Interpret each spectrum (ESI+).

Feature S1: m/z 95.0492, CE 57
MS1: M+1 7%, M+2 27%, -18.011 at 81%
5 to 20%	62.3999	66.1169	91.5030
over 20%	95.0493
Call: Ion formula C6H7O+; adduct and structure open. This scan alone may not settle the call. Retention 9.0 min.

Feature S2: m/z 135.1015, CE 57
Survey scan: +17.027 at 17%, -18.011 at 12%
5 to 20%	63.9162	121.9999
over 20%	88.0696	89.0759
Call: Tentative composition C6H15O3+. Some main peaks are unassigned, so the spectrum may be mixed. Retention 9.1 min.

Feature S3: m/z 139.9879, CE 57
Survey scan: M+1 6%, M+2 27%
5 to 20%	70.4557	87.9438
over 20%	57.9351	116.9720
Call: Reads as inorganic or metal-containing ion. This scan alone may not settle the call. Confidence 0.78. Retention 9.2 min.

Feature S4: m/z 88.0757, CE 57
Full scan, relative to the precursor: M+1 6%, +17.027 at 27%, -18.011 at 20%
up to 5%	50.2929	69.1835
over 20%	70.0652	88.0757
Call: Likely formula C4H9NO ([M+H]+, ion C4H10NO+). This scan alone may not settle the call. Confidence 0.90. Retention 9.2 min.
Chance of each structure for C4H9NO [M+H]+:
Isobutyramide, CC(C)C(N)=O (14%)
2-(1-Aziridinyl)ethanol, OCCN1CC1 (4%)
pyrrolidin-3-ol, OC1CCNC1 (3%)
none of these (79%)
Peak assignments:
88.0757: C4H10NO+ (precursor)
70.0652: C4H8N+

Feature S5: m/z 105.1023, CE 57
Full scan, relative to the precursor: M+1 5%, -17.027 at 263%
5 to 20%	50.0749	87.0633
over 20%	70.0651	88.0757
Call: [M+H]+ of C4H12N2O; best candidate, uncertain: Aminoethylethanolamine, NCCNCCO. Confidence 0.56. Retention 9.2 min.
Chance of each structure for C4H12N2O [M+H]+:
Aminoethylethanolamine, NCCNCCO (56%)
4,4-diaminobutan-2-ol, CC(O)CC(N)N (5%)
none of these (39%)
Peak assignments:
88.0757: C4H10NO+
70.0651: C4H8N+

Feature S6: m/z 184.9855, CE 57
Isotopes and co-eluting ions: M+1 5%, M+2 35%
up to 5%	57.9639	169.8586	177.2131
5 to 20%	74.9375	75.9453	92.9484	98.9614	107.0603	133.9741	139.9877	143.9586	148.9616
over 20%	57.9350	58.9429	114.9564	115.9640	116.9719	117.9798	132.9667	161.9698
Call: Reads as inorganic or metal-containing ion. Confidence 0.80. Retention 9.3 min.

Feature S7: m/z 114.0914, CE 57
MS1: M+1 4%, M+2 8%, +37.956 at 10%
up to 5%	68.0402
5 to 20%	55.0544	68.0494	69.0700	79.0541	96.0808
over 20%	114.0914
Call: [M+H]+ of C6H11NO, probably Caprolactam, OC1=NCCCCC1. Confidence 0.70. Retention 9.3 min.
Chance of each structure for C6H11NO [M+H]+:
Caprolactam, OC1=NCCCCC1 (70%)
Cyclohexanone oxime, ON=C1CCCCC1 (7%)
none of these (23%)
Peak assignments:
114.0914: C6H12NO+ (precursor)
96.0808: C6H10N+
79.0541: C6H7+
69.0700: C5H9+
68.0494: C4H6N+
55.0544: C4H7+

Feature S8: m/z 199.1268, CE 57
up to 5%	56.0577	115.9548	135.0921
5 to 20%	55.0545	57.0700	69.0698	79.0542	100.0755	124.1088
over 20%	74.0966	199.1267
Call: By mass alone: 79.0542 C6H7+, 74.0966 C4H12N+, 69.0698 C5H9+, 57.0700 C4H9+, 55.0545 C4H7+. No formula scored well. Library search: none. The spectrum may be mixed. Retention 9.6 min.

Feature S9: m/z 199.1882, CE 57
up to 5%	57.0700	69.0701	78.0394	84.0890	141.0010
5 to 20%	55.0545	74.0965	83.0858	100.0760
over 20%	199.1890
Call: By mass alone: 74.0965 C4H12N+. No formula scored well. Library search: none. The spectrum may be mixed. Retention 9.6 min.

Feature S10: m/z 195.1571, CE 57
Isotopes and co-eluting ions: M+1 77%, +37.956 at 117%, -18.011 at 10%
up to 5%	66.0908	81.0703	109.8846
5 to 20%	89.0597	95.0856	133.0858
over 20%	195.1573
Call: Ion formula C12H20NO+; adduct and structure open. The selected precursor is its M+1 isotope peak. Retention 9.8 min.

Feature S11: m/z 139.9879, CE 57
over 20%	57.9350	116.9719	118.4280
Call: Reads as inorganic or metal-containing ion. This scan alone may not settle the call. Confidence 0.78. Retention 9.8 min.

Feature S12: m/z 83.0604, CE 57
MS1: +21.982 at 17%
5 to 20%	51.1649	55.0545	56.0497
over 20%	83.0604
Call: Likely formula C4H6N2 ([M+H]+, ion C4H7N2+). Retention 9.8 min.

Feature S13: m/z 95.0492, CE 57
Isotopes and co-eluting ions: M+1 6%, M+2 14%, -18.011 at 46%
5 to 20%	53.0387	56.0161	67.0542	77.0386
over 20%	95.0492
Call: Likely formula C6H6O ([M+H]+, ion C6H7O+). Confidence 0.87. Retention 9.9 min.
Chance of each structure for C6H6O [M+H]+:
Phenol, Oc1ccccc1 (42%)
none of these (58%)
Peak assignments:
95.0492: C6H7O+ (precursor)
77.0386: C6H5+
67.0542: C5H7+
53.0387: C4H5+

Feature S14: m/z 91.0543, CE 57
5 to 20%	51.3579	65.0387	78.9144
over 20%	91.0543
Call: Ion formula C7H7+; adduct and structure open. Possibly formed in the source. Confidence 0.96. Retention 9.9 min.
Peak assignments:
91.0543: C7H7+ (precursor)
65.0387: C5H5+

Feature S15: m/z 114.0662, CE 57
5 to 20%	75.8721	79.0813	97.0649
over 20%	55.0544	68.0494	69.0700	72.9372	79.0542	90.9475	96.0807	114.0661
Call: Ion formula C4H8N3O+; adduct and structure open. This scan alone may not settle the call. The spectrum may be mixed. Retention 9.9 min.

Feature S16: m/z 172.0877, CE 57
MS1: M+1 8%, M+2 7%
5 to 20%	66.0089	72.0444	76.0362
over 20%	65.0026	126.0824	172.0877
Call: Mass differences fit CH2O2 to 126.0824. No formula scored well. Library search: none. Retention 10.0 min.

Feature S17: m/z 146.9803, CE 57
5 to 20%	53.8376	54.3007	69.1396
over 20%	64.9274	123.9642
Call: Reads as inorganic or metal-containing ion. Confidence 0.80. Retention 10.0 min.

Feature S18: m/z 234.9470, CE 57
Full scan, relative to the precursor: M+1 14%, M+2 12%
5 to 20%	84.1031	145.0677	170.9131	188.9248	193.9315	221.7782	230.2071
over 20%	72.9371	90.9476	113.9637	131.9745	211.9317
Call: Reads as inorganic or metal-containing ion. Confidence 0.80. Retention 10.0 min.

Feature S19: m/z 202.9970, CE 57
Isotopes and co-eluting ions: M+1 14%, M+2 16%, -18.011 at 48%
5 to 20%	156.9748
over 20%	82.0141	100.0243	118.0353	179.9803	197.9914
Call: Likely magnesium adduct ion: MgC4H7N2O4S+. Confidence 0.50. Retention 10.0 min.

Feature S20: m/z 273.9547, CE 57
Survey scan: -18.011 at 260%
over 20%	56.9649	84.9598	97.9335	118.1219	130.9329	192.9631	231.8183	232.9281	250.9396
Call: Reads as inorganic or metal-containing ion. Confidence 0.65. Retention 10.3 min.

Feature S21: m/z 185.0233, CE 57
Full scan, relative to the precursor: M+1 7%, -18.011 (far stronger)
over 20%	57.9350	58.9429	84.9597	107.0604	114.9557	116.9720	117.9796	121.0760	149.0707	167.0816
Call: No formula scored well. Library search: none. Retention 10.3 min.

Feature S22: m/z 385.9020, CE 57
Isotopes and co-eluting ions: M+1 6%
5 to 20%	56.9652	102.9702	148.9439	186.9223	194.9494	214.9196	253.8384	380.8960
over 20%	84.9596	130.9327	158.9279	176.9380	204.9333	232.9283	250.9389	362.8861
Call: Reads as inorganic or metal-containing ion. Confidence 0.80. Retention 10.4 min.

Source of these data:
Acquired on: Thermo Q Exactive HF hybrid Orbitrap
Run type: blank
Study: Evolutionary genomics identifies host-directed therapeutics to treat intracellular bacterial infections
